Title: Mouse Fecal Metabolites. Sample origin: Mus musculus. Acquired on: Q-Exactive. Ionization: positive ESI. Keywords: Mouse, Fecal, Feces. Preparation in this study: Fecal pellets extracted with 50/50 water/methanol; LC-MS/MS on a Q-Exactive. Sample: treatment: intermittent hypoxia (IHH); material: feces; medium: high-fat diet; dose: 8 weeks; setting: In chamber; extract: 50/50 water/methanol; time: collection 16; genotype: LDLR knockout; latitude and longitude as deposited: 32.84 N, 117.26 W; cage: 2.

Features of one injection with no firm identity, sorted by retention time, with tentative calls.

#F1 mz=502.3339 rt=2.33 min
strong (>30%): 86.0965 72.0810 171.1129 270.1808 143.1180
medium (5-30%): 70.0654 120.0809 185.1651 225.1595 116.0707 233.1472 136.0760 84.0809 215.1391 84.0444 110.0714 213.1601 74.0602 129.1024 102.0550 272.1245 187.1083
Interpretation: By mass alone: 120.0809 C8H10N+, 116.0707 C5H10NO2+, 102.0550 C4H8NO2+, 86.0965 C5H12N+, 84.0809 C5H10N+, 84.0444 C4H6NO+, 74.0602 C3H8NO+, 72.0810 C4H10N+, 70.0654 C4H8N+. Commonly read as 120.0809 (phenylalanine immonium), 86.0965 (leucine or isoleucine immonium), 70.0654 (proline immonium), though other structures fit. Formula: undetermined. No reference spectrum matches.

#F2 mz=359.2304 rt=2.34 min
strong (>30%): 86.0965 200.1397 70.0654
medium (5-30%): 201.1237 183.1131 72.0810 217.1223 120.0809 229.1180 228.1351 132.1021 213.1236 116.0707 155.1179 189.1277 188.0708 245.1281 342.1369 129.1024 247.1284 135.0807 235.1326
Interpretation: Tentatively Asn-Leu-Ile, CCC(C)C(NC(=O)C(CC(C)C)NC(=O)C(N)CC(N)=O)C(=O)O or a related isomer (C16H30N4O5, [M+H]+). Likely class: Polypeptides. Estimated probability 0.52.
Peak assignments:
247.1284 C10H19N2O5+ loss of C6H12N2
245.1281 C14H17N2O2+ loss of C2H14N2O3
235.1326 C14H19O3+ loss of C2H12N4O2
229.1180 C10H17N2O4+ loss of C6H14N2O
228.1351 C10H18N3O3+ loss of C6H13NO2
217.1223 C14H17O2+ loss of C2H14N4O3
213.1236 C10H17N2O3+ loss of C6H14N2O2
201.1237 C9H17N2O3+ loss of C7H14N2O2
200.1397 C9H18N3O2+ loss of C7H13NO3
189.1277 C13H17O+ loss of C3H14N4O4
188.0708 C11H10NO2+ loss of C5H21N3O3
183.1131 C9H15N2O2+ loss of C7H16N2O3
155.1179 C8H15N2O+
135.0807 C9H11O+
132.1021 C6H14NO2+
129.1024 C6H13N2O+
120.0809 C8H10N+
116.0707 C5H10NO2+
86.0965 C5H12N+
72.0810 C4H10N+
70.0654 C4H8N+

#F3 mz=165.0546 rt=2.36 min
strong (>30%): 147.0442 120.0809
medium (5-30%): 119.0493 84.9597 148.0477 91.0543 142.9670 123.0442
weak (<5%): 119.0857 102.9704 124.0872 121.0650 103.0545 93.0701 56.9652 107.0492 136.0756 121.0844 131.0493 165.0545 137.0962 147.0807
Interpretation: Precursor loses H2O to 147.0442, CH2O2 to 119.0493. By mass alone: 91.0543 C7H7+. Formula: undetermined. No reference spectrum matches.

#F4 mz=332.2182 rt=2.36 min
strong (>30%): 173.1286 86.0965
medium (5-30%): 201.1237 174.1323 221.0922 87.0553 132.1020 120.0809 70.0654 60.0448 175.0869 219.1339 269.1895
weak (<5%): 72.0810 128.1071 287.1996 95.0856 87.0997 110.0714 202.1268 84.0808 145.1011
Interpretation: Tentatively Ser-Ile-Leu, CCC(C)C(NC(=O)C(N)CO)C(=O)NC(CC(C)C)C(=O)O or a related isomer (C15H29N3O5, [M+H]+). Likely class: Carboxylic acids and derivatives. Estimated probability 0.51.
Peak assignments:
219.1339 C9H19N2O4+ loss of C6H11NO
201.1237 C9H17N2O3+ loss of C6H13NO2
175.0869 C10H11N2O+ loss of C5H19NO4
173.1286 C8H17N2O2+ loss of C7H13NO3
132.1020 C6H14NO2+
128.1071 C7H14NO+
120.0809 C8H10N+
87.0553 C3H7N2O+
86.0965 C5H12N+
72.0810 C4H10N+
70.0654 C4H8N+
60.0448 C2H6NO+

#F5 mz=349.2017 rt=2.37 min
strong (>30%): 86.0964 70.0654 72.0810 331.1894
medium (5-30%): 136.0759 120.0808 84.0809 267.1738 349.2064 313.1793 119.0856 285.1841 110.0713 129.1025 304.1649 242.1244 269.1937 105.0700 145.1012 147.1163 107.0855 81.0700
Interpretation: Precursor loses 2 H2O to 313.1793. By mass alone: 145.1012 C11H13+, 120.0808 C8H10N+, 119.0856 C9H11+, 107.0855 C8H11+, 105.0700 C8H9+, 86.0964 C5H12N+, 84.0809 C5H10N+, 81.0700 C6H9+, 72.0810 C4H10N+, 70.0654 C4H8N+. Commonly read as 120.0808 (phenylalanine immonium), 86.0964 (leucine or isoleucine immonium), 84.0809 (lysine or pipecolate immonium), though other structures fit. Formula candidates: C21H25N4O+ (84% of fragment height). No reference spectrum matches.

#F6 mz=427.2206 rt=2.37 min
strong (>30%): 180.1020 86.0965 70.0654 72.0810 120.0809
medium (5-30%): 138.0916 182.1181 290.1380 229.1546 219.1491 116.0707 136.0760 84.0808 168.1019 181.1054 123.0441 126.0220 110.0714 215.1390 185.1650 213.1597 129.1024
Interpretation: Ion formula probably C24H31N2O5+. This scan alone may not settle the call. Estimated probability 0.74.
Peak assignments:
290.1380 C16H20NO4+ loss of C8H11NO
229.1546 C11H21N2O3+ loss of C13H10O2
219.1491 C13H19N2O+
215.1390 C10H19N2O3+
213.1597 C11H21N2O2+
185.1650 C10H21N2O+
182.1181 C10H16NO2+
180.1020 C10H14NO2+
168.1019 C9H14NO2+
138.0916 C8H12NO+
136.0760 C8H10NO+
129.1024 C6H13N2O+
123.0441 C7H7O2+
120.0809 C8H10N+
116.0707 C5H10NO2+
86.0965 C5H12N+
84.0808 C5H10N+
72.0810 C4H10N+
70.0654 C4H8N+

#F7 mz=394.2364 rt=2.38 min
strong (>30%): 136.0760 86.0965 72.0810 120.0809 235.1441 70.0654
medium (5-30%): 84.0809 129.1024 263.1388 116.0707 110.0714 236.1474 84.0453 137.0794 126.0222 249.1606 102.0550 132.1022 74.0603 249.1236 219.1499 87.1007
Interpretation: Ion C20H32N3O5+, likely [M+H]+ of C20H31N3O5; structure open. Estimated probability 0.74.
Peak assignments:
263.1388 C14H19N2O3+ loss of C6H13NO2
249.1606 C14H21N2O2+ loss of C6H11NO3
249.1236 C13H17N2O3+ loss of C7H15NO2
235.1441 C13H19N2O2+ loss of C7H13NO3
219.1499 C13H19N2O+ loss of C7H13NO4
136.0760 C8H10NO+
132.1022 C6H14NO2+
129.1024 C6H13N2O+
120.0809 C8H10N+
116.0707 C5H10NO2+
110.0714 C5H8N3+
102.0550 C4H8NO2+
86.0965 C5H12N+
84.0809 C5H10N+
84.0453 C4H6NO+
74.0603 C3H8NO+
72.0810 C4H10N+
70.0654 C4H8N+

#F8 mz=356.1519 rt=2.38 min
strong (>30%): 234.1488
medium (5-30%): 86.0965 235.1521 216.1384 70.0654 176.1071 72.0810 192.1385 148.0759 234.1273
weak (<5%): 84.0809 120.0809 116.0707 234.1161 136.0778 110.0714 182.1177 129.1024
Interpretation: By mass alone: 86.0965 C5H12N+, 72.0810 C4H10N+, 70.0654 C4H8N+. Commonly read as 86.0965 (leucine or isoleucine immonium), though other structures fit. Formula candidates: C17H26NO5S+ (91% of fragment height). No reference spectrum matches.

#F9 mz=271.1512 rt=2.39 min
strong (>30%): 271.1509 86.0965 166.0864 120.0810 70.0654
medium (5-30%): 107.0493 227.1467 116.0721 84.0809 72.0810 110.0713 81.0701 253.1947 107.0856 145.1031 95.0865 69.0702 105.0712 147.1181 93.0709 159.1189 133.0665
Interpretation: By mass alone: 147.1181 C11H15+, 120.0810 C8H10N+, 107.0856 C8H11+, 95.0865 C7H11+, 93.0709 C7H9+, 86.0965 C5H12N+, 84.0809 C5H10N+, 81.0701 C6H9+, 72.0810 C4H10N+, 70.0654 C4H8N+, 69.0702 C5H9+. Commonly read as 120.0810 (phenylalanine immonium), 86.0965 (leucine or isoleucine immonium), 84.0809 (lysine or pipecolate immonium), though other structures fit. Formula: undetermined. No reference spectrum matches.

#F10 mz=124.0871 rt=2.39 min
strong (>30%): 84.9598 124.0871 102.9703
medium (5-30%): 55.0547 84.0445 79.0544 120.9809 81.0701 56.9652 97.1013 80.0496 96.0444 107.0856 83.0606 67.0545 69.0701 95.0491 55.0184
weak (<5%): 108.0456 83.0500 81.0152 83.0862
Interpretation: Ion formula probably C6H10N3+.

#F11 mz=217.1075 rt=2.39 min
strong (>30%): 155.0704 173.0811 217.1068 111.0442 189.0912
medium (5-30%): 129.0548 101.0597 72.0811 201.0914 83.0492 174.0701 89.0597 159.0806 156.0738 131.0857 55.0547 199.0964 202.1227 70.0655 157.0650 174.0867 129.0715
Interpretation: Tentatively Lactone G (AA-DEG), O=C1CCCCC(=O)OCCOCCO1 (C10H16O5, [M+H]+). Estimated probability 0.53.
Peak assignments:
217.1068 precursor
199.0964 C10H15O4+ loss of H2O
173.0811 C8H13O4+ loss of C2H4O
155.0704 C8H11O3+ loss of C2H6O2
129.0548 C6H9O3+ loss of C4H8O2
111.0442 C6H7O2+ loss of C4H10O3
101.0597 C5H9O2+ loss of C5H8O3
89.0597 C4H9O2+ loss of C6H8O3
83.0492 C5H7O+ loss of C5H10O4
55.0547 C4H7+ loss of C6H10O5
Chance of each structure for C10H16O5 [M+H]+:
Lactone G (AA-DEG), O=C1CCCCC(=O)OCCOCCO1 0.53
none of these 0.47

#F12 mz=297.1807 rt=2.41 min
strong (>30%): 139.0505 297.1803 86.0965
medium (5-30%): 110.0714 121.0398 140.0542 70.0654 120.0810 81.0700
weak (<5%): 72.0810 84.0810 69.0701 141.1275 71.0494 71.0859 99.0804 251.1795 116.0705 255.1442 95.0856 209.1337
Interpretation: Ion formula probably C15H25N2O4+. Another ion of the same compound would help confirm this. Estimated probability 0.76.
Peak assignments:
297.1803 precursor
141.1275 C9H17O+ loss of C6H8N2O3
139.0505 C6H7N2O2+ loss of C9H18O2
121.0398 C6H5N2O+ loss of C9H20O3
120.0810 C8H10N+ loss of C7H15NO4
86.0965 C5H12N+
84.0810 C5H10N+
81.0700 C6H9+
72.0810 C4H10N+
70.0654 C4H8N+
69.0701 C5H9+

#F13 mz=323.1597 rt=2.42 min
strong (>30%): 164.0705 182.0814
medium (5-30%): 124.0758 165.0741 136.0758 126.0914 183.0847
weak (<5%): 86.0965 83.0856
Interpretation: Ion formula probably C16H23N2O5+. Estimated probability 0.51.
Peak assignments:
182.0814 C9H12NO3+ loss of C7H11NO2
164.0705 C9H10NO2+ loss of C7H13NO3
136.0758 C8H10NO+ loss of C8H13NO4
126.0914 C7H12NO+ loss of C9H11NO4
124.0758 C7H10NO+ loss of C9H13NO4

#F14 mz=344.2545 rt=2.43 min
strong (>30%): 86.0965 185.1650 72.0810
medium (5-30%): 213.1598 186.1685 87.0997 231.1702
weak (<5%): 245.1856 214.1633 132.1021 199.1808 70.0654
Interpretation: Tentatively Val-Leu-Ile, CCC(C)C(NC(=O)C(CC(C)C)NC(=O)C(N)C(C)C)C(=O)O or a related isomer (C17H33N3O4, [M+H]+). Likely class: Polypeptides. Estimated probability 0.52.
Peak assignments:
245.1856 C12H25N2O3+ loss of C5H9NO
231.1702 C11H23N2O3+ loss of C6H11NO
213.1598 C11H21N2O2+ loss of C6H13NO2
185.1650 C10H21N2O+ loss of C7H13NO3
132.1021 C6H14NO2+
86.0965 C5H12N+
72.0810 C4H10N+
Chance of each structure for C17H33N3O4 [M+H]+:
Val-Ile-Ile, CCC(C)C(NC(=O)C(NC(=O)C(N)C(C)C)C(C)CC)C(=O)O 0.06
Val-Ile-Leu, CCC(C)C(NC(=O)C(N)C(C)C)C(=O)NC(CC(C)C)C(=O)O 0.04
Val-Leu-Ile, CCC(C)C(NC(=O)C(CC(C)C)NC(=O)C(N)C(C)C)C(=O)O 0.03
none of these 0.87

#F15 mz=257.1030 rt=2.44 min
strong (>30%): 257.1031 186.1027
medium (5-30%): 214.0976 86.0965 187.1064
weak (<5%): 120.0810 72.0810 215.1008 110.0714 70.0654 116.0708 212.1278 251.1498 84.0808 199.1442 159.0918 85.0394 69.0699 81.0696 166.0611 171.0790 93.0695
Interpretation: [M+H]+ of C13H12N4O2, probably Lumiflavin, Cc1cc2nc3c(O)nc(=O)nc-3n(C)c2cc1C. Likely class: Pteridines and derivatives. Estimated probability 0.80.
Peak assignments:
257.1031 precursor
214.0976 C12H12N3O+ loss of HNCO
186.1027 C11H12N3+ loss of C2HNO2
120.0810 C8H10N+ loss of C5H3N3O2
110.0714 C5H8N3+ loss of C8H5NO2
70.0654 C4H8N+ loss of C9H5N3O2
Chance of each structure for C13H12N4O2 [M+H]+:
Lumiflavin, Cc1cc2nc3c(O)nc(=O)nc-3n(C)c2cc1C 0.80
none of these 0.20

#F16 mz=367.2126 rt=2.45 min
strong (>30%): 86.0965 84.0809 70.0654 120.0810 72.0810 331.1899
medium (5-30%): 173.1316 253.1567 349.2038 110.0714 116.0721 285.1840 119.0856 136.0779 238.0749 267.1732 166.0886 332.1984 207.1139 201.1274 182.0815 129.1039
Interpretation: Precursor loses H2O to 349.2038, 2 H2O to 331.1899. Formula candidates: C21H27N4O2+ (89% of fragment height). If right, neutral C21H26N4O2, [M+H]+. If C21H27N4O2+: fragments: 349.2038 C21H25N4O+, 331.1899 C21H23N4+, 285.1840 C19H25O2+, 207.1139 C11H15N2O2+, 201.1274 C14H17O+, 173.1316 C13H17+, 120.0810 C8H10N+, 119.0856 C9H11+, 110.0714 C5H8N3+, 86.0965 C5H12N+, 84.0809 C5H10N+, 72.0810 C4H10N+, 70.0654 C4H8N+. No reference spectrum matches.

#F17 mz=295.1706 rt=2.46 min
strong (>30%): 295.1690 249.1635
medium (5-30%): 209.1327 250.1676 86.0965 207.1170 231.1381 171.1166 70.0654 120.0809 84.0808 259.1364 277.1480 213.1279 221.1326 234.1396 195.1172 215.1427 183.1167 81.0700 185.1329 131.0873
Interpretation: By mass alone: 171.1166 C13H15+, 120.0809 C8H10N+, 86.0965 C5H12N+, 84.0808 C5H10N+, 81.0700 C6H9+, 70.0654 C4H8N+. Commonly read as 120.0809 (phenylalanine immonium), 86.0965 (leucine or isoleucine immonium), 70.0654 (proline immonium), though other structures fit. Formula: undetermined. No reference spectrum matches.

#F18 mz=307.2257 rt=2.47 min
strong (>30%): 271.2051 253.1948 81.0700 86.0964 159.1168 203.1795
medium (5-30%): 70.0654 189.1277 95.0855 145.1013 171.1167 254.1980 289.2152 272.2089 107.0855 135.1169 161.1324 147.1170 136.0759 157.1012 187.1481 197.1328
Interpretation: Precursor loses H2O to 289.2152, 2 H2O to 271.2051, 3 H2O to 253.1948. By mass alone: 161.1324 C12H17+, 159.1168 C12H15+, 147.1170 C11H15+, 145.1013 C11H13+, 135.1169 C10H15+, 107.0855 C8H11+, 95.0855 C7H11+, 86.0964 C5H12N+, 81.0700 C6H9+, 70.0654 C4H8N+. Commonly read as 86.0964 (leucine or isoleucine immonium), 70.0654 (proline immonium), though other structures fit. Formula: undetermined. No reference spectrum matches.

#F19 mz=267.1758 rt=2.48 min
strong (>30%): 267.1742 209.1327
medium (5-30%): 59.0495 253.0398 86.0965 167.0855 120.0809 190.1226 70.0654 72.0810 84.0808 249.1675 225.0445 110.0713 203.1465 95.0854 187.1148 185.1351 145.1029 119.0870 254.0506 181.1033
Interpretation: By mass alone: 95.0854 C7H11+, 72.0810 C4H10N+, 59.0495 C3H7O+. Formula: undetermined. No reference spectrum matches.

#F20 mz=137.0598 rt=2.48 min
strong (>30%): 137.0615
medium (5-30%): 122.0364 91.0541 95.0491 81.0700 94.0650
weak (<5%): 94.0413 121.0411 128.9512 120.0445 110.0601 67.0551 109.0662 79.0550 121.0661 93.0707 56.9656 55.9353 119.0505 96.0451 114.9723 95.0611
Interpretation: Precursor loses CO to 109.0662, C2H2O to 95.0491, CO2 to 93.0707, CH2O2 to 91.0541. Formula candidates: C8H9O2+ (52% of fragment height). If right, neutral C8H8O2, [M+H]+. If C8H9O2+: fragment formulas: 95.0491 C6H7O+, 93.0707 C7H9+, 91.0541 C7H7+, 81.0700 C6H9+, 79.0550 C6H7+, 67.0551 C5H7+. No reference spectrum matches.

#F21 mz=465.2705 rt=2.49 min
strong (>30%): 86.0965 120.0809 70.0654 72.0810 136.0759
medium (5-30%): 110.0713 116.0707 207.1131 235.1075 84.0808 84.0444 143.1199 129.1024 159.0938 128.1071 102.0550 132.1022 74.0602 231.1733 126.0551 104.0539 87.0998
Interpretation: Ion formula probably C23H37N4O6+. Estimated probability 0.71.
Peak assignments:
235.1075 C12H15N2O3+
207.1131 C11H15N2O2+
136.0759 C8H10NO+
132.1022 C6H14NO2+
129.1024 C6H13N2O+
128.1071 C7H14NO+
126.0551 C6H8NO2+
120.0809 C8H10N+
116.0707 C5H10NO2+
110.0713 C5H8N3+
102.0550 C4H8NO2+
86.0965 C5H12N+
84.0808 C5H10N+
84.0444 C4H6NO+
74.0602 C3H8NO+
72.0810 C4H10N+
70.0654 C4H8N+

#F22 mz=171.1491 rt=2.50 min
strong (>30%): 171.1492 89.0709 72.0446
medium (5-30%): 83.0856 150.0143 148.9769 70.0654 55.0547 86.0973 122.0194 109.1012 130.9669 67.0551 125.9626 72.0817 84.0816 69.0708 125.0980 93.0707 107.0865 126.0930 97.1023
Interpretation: Tentatively 3-Cyclohexyl-1,1-dimethylurea, CN(C)C(=O)NC1CCCCC1 (C9H18N2O, [M+H]+). Estimated probability 0.61.
Peak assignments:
171.1492 precursor
109.1012 C8H13+ loss of CH6N2O
107.0865 C8H11+ loss of CH8N2O
97.1023 C7H13+ loss of C2H6N2O
93.0707 C7H9+ loss of C2H10N2O
89.0709 C3H9N2O+ loss of C6H10
86.0973 C5H12N+ loss of C4H7NO
84.0816 C5H10N+ loss of C4H9NO
83.0856 C6H11+ loss of C3H8N2O
72.0817 C4H10N+ loss of C5H9NO
72.0446 C3H6NO+ loss of C6H13N
70.0654 C4H8N+ loss of C5H11NO
69.0708 C5H9+ loss of C4H10N2O
67.0551 C5H7+ loss of C4H12N2O
55.0547 C4H7+ loss of C5H12N2O
Chance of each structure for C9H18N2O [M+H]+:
3-Cyclohexyl-1,1-dimethylurea, CN(C)C(=O)NC1CCCCC1 0.61
none of these 0.39
